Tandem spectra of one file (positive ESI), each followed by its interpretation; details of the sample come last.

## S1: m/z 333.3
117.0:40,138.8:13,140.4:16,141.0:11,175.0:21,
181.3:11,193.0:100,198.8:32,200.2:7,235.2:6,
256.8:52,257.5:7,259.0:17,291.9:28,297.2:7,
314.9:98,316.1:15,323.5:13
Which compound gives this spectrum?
Tentative composition C19H41O4+. The call may need more than this one scan. RT 23.5 min. CE 35.

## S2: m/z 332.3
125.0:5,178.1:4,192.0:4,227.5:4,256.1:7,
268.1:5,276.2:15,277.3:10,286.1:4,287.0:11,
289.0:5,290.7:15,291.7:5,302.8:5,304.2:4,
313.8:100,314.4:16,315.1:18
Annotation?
Tentative composition C18H38NO4+. The call may need more than this one scan. RT 23.7 min. CE 35.

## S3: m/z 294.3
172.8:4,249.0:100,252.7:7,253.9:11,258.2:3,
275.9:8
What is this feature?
Tentative composition C15H36NO4+. The call may need more than this one scan. The spectrum may be mixed. RT 23.7 min. CE 35.

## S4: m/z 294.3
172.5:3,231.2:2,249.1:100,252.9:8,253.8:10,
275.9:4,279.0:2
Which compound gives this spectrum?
Tentative composition C15H36NO4+. The call may need more than this one scan. RT 23.8 min. CE 35.

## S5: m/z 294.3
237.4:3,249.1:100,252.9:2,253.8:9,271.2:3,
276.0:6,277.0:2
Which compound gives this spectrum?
Tentative composition C15H36NO4+. The call may need more than this one scan. RT 24.3 min. CE 35.

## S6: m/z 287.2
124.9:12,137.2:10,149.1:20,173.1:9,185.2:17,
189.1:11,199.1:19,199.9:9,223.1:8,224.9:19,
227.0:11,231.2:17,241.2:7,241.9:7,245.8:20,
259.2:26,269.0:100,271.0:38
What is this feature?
Tentative composition C16H31O4+. The call may need more than this one scan. RT 24.3 min. CE 35.

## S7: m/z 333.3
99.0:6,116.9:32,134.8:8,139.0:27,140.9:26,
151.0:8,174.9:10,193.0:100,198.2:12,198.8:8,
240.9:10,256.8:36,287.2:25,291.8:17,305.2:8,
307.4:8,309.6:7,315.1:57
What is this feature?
Tentative composition C19H41O4+. The call may need more than this one scan. RT 24.4 min. CE 35.

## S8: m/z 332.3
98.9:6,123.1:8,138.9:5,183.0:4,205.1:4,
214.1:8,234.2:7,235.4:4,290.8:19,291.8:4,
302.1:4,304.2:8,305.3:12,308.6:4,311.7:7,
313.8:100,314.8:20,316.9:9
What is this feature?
Tentative composition C18H38NO4+. The call may need more than this one scan. RT 24.5 min. CE 35.

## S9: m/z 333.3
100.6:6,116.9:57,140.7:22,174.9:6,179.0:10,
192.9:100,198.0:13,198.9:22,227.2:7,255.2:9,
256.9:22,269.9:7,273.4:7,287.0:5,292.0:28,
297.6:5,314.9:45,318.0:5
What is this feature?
Tentative composition C19H41O4+. The call may need more than this one scan. RT 24.8 min. CE 35.

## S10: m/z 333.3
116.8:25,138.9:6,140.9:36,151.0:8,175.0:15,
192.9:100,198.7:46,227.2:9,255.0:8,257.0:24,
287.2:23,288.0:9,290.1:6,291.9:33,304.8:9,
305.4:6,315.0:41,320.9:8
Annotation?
Tentative composition C19H41O4+. The call may need more than this one scan. RT 24.9 min. CE 35.

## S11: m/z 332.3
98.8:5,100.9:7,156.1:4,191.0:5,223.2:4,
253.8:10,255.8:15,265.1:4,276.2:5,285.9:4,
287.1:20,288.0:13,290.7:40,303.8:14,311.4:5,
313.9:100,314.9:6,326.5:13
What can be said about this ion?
Tentative composition C18H38NO4+. The call may need more than this one scan. The spectrum may be mixed. RT 25.0 min. CE 35.

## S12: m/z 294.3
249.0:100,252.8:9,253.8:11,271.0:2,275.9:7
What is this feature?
Tentative composition C15H36NO4+. The call may need more than this one scan. RT 25.1 min. CE 35.

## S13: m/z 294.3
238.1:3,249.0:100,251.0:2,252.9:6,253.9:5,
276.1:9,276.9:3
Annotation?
Tentative composition C15H36NO4+. The call may need more than this one scan. RT 25.1 min. CE 35.

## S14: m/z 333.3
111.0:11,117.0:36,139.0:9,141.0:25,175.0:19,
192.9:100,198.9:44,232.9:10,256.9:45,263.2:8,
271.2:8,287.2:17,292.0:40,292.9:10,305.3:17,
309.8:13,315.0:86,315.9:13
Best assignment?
Tentative composition C19H41O4+. The call may need more than this one scan. RT 25.3 min. CE 35.

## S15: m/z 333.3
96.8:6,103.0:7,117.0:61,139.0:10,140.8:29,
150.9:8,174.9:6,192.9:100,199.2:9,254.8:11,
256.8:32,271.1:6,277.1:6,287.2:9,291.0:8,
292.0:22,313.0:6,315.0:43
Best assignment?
Tentative composition C19H41O4+. The call may need more than this one scan. RT 25.3 min. CE 35.

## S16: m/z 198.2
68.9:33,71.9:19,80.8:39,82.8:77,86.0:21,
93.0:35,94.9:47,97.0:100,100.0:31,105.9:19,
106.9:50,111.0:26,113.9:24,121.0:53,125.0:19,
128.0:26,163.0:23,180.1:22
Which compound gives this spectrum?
Tentative composition C12H24NO+. The call may need more than this one scan. RT 25.4 min. CE 35.

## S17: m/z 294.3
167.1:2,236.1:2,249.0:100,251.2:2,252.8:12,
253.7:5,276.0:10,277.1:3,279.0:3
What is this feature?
Tentative composition C15H36NO4+. The call may need more than this one scan. The spectrum may be mixed. RT 25.5 min. CE 35.

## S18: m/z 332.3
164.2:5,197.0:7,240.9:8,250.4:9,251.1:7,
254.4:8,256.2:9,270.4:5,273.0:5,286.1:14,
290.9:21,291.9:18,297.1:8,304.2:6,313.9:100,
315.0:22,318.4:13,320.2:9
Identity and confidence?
Tentative composition C18H38NO4+. The call may need more than this one scan. RT 25.5 min. CE 35.

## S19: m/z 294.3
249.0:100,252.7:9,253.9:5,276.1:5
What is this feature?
Tentative composition C15H36NO4+. The call may need more than this one scan. RT 25.5 min. CE 35.

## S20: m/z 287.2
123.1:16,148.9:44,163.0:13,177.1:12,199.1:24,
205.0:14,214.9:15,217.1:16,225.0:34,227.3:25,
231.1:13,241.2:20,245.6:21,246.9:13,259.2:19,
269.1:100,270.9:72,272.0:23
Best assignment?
Tentative composition C16H31O4+. The call may need more than this one scan. RT 25.7 min. CE 35.

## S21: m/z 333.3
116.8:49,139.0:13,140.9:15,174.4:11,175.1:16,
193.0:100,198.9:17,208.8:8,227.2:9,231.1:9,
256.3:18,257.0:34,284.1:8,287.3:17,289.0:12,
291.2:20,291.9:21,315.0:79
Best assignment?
Tentative composition C19H41O4+. The call may need more than this one scan. RT 25.7 min. CE 35.

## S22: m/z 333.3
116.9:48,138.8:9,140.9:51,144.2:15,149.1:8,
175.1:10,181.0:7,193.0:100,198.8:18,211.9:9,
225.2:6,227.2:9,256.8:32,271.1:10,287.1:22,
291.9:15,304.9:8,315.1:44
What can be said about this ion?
Tentative composition C19H41O4+. The call may need more than this one scan. RT 25.8 min. CE 35.

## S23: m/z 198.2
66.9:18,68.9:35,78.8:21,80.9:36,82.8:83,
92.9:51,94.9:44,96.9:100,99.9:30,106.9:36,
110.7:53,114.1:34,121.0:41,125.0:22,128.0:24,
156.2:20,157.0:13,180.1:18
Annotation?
Tentative composition C12H24NO+. The call may need more than this one scan. RT 25.8 min. CE 35.

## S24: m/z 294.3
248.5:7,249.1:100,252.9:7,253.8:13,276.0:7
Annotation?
Tentative composition C15H36NO4+. The call may need more than this one scan. RT 26.0 min. CE 35.

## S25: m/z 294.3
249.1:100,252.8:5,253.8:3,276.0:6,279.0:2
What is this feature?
Tentative composition C15H36NO4+. The call may need more than this one scan. RT 26.1 min. CE 35.

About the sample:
MS platform: LTQ-FT (Thermo Fisher Scientific)
This injection: a blank or control run
Project: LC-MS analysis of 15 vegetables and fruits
